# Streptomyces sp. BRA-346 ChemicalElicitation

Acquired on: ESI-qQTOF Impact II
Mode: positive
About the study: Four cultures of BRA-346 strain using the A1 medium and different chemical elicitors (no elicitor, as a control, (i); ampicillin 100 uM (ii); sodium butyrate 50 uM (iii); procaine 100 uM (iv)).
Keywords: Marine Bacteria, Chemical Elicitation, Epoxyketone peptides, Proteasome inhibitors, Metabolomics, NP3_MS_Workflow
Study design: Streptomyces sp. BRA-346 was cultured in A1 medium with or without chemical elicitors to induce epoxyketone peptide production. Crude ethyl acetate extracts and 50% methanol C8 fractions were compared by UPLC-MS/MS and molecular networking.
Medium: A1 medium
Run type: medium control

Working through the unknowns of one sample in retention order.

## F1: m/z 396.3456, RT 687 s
m/z 81.0704|11% <C6H9+>; 83.0851|6% <C6H11+>; 86.0957|56% <C5H12N+>; 95.0846|10% <C7H11+>; 107.0844|6% <C8H11+>; 109.0755|13%; 109.1002|5% <C8H13+>; 116.0523|17%; 123.1194|5%; 131.0869|5%; 132.1013|100% <C6H14NO2+>; 133.1085|6%; 172.1148|78%; 273.2328|7%; 349.1864|5%.
Likely the lipid FA 18:1 amide of leucine (C24H45NO3, [M+H]+).

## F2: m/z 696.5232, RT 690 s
m/z 89.0589|6% <C4H9O2+>; 133.0850|5% <C6H13O3+>; 309.2769|100% <C20H37O2+>; 310.2804|21%; 679.4957|2%; 696.5225|15% <C36H74NO11+ (precursor)>.
Tentatively CCCCCCCCC=CCCCCCCCC(=O)OCCOCCOCCOCCOCCOCCOCCOCCOCCO or a related isomer (C36H70O11, [M+NH4]+).
Candidates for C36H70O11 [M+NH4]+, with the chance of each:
- 56% CCCCCCCCC=CCCCCCCCC(=O)OCCOCCOCCOCCOCCOCCOCCOCCOCCO
- 44% something else

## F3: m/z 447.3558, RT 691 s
m/z 120.0434|28%; 310.3083|100% <C20H40NO+>; 311.3113|24%.
Likely formula C27H46N2O3 ([M+H]+, ion C27H47N2O3+). Likely class: Benzene and substituted derivatives.

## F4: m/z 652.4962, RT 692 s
m/z 89.0589|4%; 133.0853|3%; 309.2767|100% <C20H37O2+>; 310.2797|21%; 635.4694|5% <C34H67O10+ (loss of NH3)>; 652.4959|13% <C34H70NO10+ (precursor)>.
Tentatively CCCCCCCCC=CCCCCCCCC(=O)OCCOCCOCCOCCOCCOCCOCCOCCO or a related isomer (C34H66O10, [M+NH4]+). Likely class: Fatty Acyls.
Candidates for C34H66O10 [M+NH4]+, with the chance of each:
- 61% CCCCCCCCC=CCCCCCCCC(=O)OCCOCCOCCOCCOCCOCCOCCOCCO
- 39% something else

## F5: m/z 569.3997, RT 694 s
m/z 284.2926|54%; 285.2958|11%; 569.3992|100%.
The ion is C30H58NaO8+. This ion alone may not settle the call.

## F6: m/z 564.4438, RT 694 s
m/z 89.0593|2%; 284.2927|18% <C18H38NO+>; 309.2767|100% <C20H37O2+>; 310.2800|17%; 547.4167|6% <C30H59O8+ (loss of NH3)>; 564.4435|4% <C30H62NO8+ (precursor)>.
Likely CCCCCCCCC=CCCCCCCCC(=O)OCCOCCOCCOCCOCCOCCO or a close isomer (C30H58O8, [M+NH4]+). Likely class: Fatty Acyls.
Candidates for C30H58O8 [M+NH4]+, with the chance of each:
- 72% CCCCCCCCC=CCCCCCCCC(=O)OCCOCCOCCOCCOCCOCCO
- 28% something else

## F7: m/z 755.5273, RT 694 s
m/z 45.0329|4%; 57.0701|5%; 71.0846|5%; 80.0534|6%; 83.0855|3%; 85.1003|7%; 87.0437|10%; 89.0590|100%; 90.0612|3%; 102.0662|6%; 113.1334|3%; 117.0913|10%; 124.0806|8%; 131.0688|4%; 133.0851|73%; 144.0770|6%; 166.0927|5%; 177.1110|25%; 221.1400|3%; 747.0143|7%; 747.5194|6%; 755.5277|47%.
Small ions: 117.0913 C6H13O2+, 89.0590 C4H9O2+, 87.0437 C4H7O2+, 85.1003 C6H13+, 71.0846 C5H11+. Commonly read as 89.0590 (polyethylene glycol unit), though other structures fit.

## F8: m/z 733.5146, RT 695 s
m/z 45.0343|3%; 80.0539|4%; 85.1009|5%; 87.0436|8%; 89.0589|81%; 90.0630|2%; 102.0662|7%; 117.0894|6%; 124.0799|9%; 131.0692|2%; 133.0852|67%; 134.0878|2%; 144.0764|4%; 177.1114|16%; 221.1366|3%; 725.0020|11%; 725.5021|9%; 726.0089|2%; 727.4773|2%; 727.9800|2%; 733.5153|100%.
Small ions: 89.0589 C4H9O2+, 87.0436 C4H7O2+, 85.1009 C6H13+. Commonly read as 89.0589 (polyethylene glycol unit), though other structures fit.

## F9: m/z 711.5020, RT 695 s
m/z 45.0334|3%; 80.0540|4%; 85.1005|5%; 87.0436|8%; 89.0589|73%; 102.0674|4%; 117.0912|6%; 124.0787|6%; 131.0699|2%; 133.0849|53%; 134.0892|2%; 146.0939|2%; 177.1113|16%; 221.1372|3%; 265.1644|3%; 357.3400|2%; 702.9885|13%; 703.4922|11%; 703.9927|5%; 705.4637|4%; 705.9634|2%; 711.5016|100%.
Small ions: 117.0912 C6H13O2+, 89.0589 C4H9O2+, 87.0436 C4H7O2+, 85.1005 C6H13+. Commonly read as 89.0589 (polyethylene glycol unit), though other structures fit. Tentative formulas, best first: C40H71O10+ 0.11.

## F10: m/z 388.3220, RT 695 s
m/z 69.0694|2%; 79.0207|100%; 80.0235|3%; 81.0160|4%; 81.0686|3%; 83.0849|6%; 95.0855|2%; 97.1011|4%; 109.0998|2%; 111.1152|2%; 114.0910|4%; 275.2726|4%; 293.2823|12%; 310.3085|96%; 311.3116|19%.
Small ions: 83.0849 C6H11+. Tentative formulas, best first: C22H46NO2S+ 0.09.

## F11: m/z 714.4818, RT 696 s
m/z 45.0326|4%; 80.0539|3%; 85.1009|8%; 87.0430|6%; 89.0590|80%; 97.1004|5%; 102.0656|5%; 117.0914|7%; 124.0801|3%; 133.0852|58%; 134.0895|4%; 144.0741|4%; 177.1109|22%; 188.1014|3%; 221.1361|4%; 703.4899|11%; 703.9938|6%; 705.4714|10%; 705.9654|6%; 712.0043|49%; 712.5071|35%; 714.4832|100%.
Small ions: 117.0914 C6H13O2+, 97.1004 C7H13+, 89.0590 C4H9O2+, 87.0430 C4H7O2+, 85.1009 C6H13+, 45.0326 C2H5O+. Commonly read as 89.0590 (polyethylene glycol unit), though other structures fit.

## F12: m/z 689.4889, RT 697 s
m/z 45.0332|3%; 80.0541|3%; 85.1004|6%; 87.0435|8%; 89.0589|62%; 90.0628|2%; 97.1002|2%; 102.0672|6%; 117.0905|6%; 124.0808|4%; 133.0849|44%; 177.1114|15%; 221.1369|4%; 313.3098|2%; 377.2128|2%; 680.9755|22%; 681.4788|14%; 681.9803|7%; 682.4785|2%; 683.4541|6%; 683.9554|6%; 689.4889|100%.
Small ions: 89.0589 C4H9O2+, 87.0435 C4H7O2+, 85.1004 C6H13+. Commonly read as 89.0589 (polyethylene glycol unit), though other structures fit.

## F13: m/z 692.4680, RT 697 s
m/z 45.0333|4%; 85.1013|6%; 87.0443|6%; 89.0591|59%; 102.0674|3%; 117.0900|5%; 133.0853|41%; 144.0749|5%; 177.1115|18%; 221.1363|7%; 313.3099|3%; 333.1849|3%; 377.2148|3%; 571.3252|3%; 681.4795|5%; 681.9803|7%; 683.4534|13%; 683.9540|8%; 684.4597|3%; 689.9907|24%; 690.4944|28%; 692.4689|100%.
Small ions: 144.0749 C5H10N3O2+, 89.0591 C4H9O2+, 87.0443 C4H7O2+, 85.1013 C6H13+, 45.0333 C2H5O+. Commonly read as 89.0591 (polyethylene glycol unit), though other structures fit.

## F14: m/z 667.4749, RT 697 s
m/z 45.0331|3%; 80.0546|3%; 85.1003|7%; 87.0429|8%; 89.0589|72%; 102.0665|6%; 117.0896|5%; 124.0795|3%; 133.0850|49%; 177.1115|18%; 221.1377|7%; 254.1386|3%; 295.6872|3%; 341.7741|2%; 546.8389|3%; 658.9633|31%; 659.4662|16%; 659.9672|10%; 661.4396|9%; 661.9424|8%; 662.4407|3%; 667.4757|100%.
Small ions: 89.0589 C4H9O2+, 87.0429 C4H7O2+, 85.1003 C6H13+. Commonly read as 89.0589 (polyethylene glycol unit), though other structures fit.

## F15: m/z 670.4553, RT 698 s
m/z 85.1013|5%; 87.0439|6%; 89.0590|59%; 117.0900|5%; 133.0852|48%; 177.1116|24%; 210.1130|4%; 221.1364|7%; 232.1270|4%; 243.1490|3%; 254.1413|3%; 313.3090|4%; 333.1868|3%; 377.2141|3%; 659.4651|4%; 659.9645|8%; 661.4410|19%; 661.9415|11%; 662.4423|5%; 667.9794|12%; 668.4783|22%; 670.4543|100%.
Small ions: 89.0590 C4H9O2+, 87.0439 C4H7O2+, 85.1013 C6H13+. Commonly read as 89.0590 (polyethylene glycol unit), though other structures fit.

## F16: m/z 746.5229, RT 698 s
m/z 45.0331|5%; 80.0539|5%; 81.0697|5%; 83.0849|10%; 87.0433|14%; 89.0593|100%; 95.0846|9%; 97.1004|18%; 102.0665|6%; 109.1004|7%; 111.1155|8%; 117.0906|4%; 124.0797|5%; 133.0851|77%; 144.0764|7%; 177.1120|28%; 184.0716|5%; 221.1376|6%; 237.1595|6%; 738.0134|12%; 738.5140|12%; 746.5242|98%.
Small ions: 111.1155 C8H15+, 109.1004 C8H13+, 97.1004 C7H13+, 95.0846 C7H11+, 89.0593 C4H9O2+, 87.0433 C4H7O2+, 83.0849 C6H11+, 45.0331 C2H5O+. Commonly read as 89.0593 (polyethylene glycol unit), though other structures fit. Tentative formulas, best first: C40H77NO9P+ 0.09.

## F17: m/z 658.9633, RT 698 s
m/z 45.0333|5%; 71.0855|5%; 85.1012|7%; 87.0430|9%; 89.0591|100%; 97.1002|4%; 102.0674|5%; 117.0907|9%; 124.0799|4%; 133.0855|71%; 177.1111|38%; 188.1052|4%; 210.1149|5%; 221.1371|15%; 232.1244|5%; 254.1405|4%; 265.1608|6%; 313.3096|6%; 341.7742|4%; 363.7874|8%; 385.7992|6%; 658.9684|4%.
Small ions: 89.0591 C4H9O2+, 87.0430 C4H7O2+, 85.1012 C6H13+, 71.0855 C5H11+, 45.0333 C2H5O+. Commonly read as 89.0591 (polyethylene glycol unit), though other structures fit.

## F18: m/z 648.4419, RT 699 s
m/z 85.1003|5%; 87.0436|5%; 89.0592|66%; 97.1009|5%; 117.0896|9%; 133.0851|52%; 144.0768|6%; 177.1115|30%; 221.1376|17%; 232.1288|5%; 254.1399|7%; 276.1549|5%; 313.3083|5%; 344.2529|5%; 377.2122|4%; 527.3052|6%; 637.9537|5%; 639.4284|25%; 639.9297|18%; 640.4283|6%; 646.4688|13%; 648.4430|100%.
Small ions: 97.1009 C7H13+, 89.0592 C4H9O2+, 87.0436 C4H7O2+, 85.1003 C6H13+. Commonly read as 89.0592 (polyethylene glycol unit), though other structures fit.

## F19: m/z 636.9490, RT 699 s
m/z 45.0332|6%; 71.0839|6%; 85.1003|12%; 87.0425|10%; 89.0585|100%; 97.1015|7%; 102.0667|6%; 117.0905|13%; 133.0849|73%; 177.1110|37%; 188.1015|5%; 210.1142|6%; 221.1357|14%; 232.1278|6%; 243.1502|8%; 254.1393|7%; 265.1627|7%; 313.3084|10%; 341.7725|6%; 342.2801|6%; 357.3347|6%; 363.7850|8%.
Small ions: 97.1015 C7H13+, 89.0585 C4H9O2+, 87.0425 C4H7O2+, 85.1003 C6H13+, 71.0839 C5H11+, 45.0332 C2H5O+. Commonly read as 89.0585 (polyethylene glycol unit), though other structures fit.

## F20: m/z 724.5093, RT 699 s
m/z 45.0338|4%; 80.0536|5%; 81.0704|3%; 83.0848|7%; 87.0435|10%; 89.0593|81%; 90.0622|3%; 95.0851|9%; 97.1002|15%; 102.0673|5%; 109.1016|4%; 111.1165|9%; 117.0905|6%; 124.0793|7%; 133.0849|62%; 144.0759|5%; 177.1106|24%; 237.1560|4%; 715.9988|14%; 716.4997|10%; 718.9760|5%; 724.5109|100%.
Small ions: 111.1165 C8H15+, 109.1016 C8H13+, 97.1002 C7H13+, 95.0851 C7H11+, 89.0593 C4H9O2+, 87.0435 C4H7O2+, 83.0848 C6H11+, 45.0338 C2H5O+. Commonly read as 89.0593 (polyethylene glycol unit), though other structures fit.

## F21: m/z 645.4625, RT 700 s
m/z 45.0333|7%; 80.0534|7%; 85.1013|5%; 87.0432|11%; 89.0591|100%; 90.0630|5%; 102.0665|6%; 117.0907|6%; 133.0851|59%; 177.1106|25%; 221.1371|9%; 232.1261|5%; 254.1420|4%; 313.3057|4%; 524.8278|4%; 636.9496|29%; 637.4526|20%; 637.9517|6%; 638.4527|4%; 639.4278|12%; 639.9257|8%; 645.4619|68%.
Small ions: 89.0591 C4H9O2+, 87.0432 C4H7O2+, 45.0333 C2H5O+. Commonly read as 89.0591 (polyethylene glycol unit), though other structures fit.

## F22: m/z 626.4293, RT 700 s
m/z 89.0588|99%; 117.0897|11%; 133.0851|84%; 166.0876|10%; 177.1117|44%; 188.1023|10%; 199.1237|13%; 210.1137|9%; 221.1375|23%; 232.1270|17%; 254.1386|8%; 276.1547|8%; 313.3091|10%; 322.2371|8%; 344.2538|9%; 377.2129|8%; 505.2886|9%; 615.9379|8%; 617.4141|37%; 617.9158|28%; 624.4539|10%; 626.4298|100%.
Small ions: 89.0588 C4H9O2+. Commonly read as 89.0588 (polyethylene glycol unit), though other structures fit.
